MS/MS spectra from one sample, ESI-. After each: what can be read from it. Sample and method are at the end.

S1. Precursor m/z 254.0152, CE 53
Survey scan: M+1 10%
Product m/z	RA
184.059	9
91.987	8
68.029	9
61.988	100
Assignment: Tentative composition C6H8NO10-. Retention 5.2 min.

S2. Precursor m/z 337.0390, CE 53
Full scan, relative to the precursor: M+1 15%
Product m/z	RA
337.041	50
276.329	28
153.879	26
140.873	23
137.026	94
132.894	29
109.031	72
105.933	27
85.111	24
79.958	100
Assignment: Ion C15H13O7S-, likely [M-H]- of C15H14O7S; structure open. Retention 4.8 min.

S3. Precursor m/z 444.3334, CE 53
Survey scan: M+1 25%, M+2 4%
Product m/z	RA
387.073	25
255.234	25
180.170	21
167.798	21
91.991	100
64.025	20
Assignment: Tentative composition C24H46NO6-. Retention 5.3 min.
Fragment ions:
- 255.234 C16H31O2- loss of C8H15NO4

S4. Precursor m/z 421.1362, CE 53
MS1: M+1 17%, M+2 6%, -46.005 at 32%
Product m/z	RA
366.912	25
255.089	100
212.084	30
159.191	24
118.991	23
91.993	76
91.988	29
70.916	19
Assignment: The ion is C18H21N4O8-. Much of the strong signal is not assigned to this ion. Retention 4.9 min.

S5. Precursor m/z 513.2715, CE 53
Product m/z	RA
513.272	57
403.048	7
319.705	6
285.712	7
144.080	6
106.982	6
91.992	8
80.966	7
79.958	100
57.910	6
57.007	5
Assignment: Ion C26H42NO7S-, likely [M-H]- of C26H43NO7S; structure open. Likely class: Steroids and steroid derivatives. The selected precursor is its M+1 isotope peak. Retention 5.7 min.

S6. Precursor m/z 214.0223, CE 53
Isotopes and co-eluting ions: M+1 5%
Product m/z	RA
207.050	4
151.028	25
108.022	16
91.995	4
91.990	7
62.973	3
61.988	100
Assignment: Not annotated. Retention 5.1 min.

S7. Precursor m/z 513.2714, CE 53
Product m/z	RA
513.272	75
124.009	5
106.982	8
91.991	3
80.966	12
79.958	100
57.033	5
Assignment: Ion C26H42NO7S-, likely [M-H]- of C26H43NO7S; structure open. Likely class: Steroids and steroid derivatives. The selected precursor is its M+1 isotope peak. Retention 4.9 min.

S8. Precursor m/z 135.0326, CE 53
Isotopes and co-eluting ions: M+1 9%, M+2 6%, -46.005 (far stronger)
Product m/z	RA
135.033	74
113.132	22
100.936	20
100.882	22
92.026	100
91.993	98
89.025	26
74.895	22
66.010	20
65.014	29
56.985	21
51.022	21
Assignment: Mass differences fit HNCO to 92.026, C6H6 to 56.985. Retention 5.2 min.

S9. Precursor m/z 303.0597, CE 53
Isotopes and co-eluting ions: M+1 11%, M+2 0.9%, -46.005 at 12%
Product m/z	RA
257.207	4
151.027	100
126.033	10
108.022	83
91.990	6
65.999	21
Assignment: The ion at 151.027 would be the monomer if this is a proton-bound dimer. Ranked ion formulas (unconfirmed): C7H16N2O9P- (score 0.39, explains 93%). Retention 5.1 min.

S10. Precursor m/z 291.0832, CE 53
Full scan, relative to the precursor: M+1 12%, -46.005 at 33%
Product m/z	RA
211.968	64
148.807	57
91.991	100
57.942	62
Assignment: Tentative composition C10H15N2O8-. This scan alone may not settle the call. Much of the strong signal is not assigned to this ion. Retention 4.8 min.

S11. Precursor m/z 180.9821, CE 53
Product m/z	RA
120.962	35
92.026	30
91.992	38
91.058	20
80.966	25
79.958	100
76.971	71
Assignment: Likely inorganic or metal-containing ion. Retention 4.9 min.

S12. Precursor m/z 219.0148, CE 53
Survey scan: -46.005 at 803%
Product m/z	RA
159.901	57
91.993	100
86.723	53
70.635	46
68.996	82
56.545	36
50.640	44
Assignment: Tentative composition C7H7O8-. Another ion of the same compound would help confirm this. Much of the strong signal is not assigned to this ion. Retention 5.6 min.

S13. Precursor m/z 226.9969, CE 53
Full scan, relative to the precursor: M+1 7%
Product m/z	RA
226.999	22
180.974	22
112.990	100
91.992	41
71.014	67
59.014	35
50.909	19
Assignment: Likely magnesium adduct ion: MgC8H8O4Cl-. Retention 5.1 min.

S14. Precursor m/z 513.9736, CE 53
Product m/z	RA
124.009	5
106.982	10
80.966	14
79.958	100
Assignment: Likely inorganic or metal-containing ion. The spectrum may be mixed. Retention 5.7 min.

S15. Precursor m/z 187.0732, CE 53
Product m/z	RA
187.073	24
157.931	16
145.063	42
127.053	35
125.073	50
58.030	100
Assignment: Tentative composition C7H11N2O4-. Likely class: Carboxylic acids and derivatives. The spectrum may be mixed. Retention 4.7 min.
Fragment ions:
- 58.030 C2H4NO- loss of C5H7NO3
- 145.063 C5H9N2O3- loss of C2H2O
- 187.073 precursor

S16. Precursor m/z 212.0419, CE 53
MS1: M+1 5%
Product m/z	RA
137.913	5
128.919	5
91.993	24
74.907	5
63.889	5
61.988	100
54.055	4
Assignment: Not annotated. Retention 4.7 min.

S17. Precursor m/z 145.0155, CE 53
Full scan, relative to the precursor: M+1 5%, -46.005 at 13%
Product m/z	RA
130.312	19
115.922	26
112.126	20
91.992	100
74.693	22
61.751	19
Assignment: Likely inorganic or metal-containing ion. This scan alone may not settle the call. Retention 5.4 min.

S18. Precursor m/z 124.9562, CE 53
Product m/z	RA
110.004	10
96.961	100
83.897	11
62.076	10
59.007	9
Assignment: Tentative composition CH3O3P2-. Retention 5.3 min.

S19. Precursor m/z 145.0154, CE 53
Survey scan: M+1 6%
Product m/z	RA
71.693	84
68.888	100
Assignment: Likely inorganic or metal-containing ion. This scan alone may not settle the call. Retention 5.5 min.

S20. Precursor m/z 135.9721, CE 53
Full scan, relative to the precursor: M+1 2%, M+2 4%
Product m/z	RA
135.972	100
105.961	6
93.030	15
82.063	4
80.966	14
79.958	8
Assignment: Likely inorganic or metal-containing ion. This scan alone may not settle the call. Retention 4.8 min.

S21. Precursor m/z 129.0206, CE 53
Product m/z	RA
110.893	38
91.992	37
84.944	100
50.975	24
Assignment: Likely inorganic or metal-containing ion. The spectrum may be mixed. Retention 5.3 min.

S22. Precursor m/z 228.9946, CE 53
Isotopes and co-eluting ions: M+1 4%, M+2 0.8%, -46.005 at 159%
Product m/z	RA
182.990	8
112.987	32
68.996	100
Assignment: Tentative composition C4H3F6O4-. Retention 4.7 min.
Fragment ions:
- 68.996 CF3- loss of C3H3F3O4
- 182.990 C3HF6O2- loss of CH2O2

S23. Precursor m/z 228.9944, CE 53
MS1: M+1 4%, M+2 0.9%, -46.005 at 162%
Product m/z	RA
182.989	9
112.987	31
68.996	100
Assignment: Tentative composition C4H3F6O4-. Retention 5.4 min.
Fragment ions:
- 68.996 CF3- loss of C3H3F3O4
- 182.989 C3HF6O2- loss of CH2O2

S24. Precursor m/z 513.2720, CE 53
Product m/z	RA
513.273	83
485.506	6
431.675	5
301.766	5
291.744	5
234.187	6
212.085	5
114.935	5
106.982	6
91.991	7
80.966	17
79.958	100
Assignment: Ion C26H42NO7S-, likely [M-H]- of C26H43NO7S; structure open. Likely class: Steroids and steroid derivatives. The selected precursor is its M+1 isotope peak. Retention 5.3 min.

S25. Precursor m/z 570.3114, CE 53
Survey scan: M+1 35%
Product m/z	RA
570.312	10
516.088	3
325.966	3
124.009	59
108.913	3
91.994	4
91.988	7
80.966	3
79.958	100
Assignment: Tentative composition C29H48NO8S-. Retention 4.8 min.

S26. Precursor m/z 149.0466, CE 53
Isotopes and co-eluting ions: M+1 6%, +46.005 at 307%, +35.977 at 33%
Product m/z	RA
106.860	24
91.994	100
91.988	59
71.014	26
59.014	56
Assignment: Tentative composition C5H9O5-. Much of the strong signal is not assigned to this ion. Retention 5.5 min.

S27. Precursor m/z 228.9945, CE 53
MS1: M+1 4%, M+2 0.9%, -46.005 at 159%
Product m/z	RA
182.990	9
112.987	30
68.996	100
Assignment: Tentative composition C4H3F6O4-. Retention 5.0 min.
Fragment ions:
- 68.996 CF3- loss of C3H3F3O4
- 182.990 C3HF6O2- loss of CH2O2

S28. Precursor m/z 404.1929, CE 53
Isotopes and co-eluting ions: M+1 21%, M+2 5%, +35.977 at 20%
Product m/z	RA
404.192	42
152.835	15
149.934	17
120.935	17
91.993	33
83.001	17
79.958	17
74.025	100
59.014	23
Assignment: Low-mass fragments fit 74.025 C2H4NO2-, 59.014 C2H3O2-. Retention 4.8 min.

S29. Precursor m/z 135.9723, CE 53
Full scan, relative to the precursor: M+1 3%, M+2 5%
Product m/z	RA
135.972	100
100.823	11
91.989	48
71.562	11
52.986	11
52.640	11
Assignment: Likely inorganic or metal-containing ion. This scan alone may not settle the call. Retention 5.2 min.

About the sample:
Organism: Mus musculus
Mass spectrometer: Thermo Q Exactive Orbitrap
Preparation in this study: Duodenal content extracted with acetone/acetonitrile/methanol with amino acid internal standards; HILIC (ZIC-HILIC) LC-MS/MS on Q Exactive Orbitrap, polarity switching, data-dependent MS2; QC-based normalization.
Sample metadata: material: duodenum intestinal content; treatment: vehicle (saline); time: 4 h after injection; treatment group: Vehicle; chromatography: HILIC; Merck SeQuant ZIC-HILIC (150 x 2.1 mm, 5 µm)
Study: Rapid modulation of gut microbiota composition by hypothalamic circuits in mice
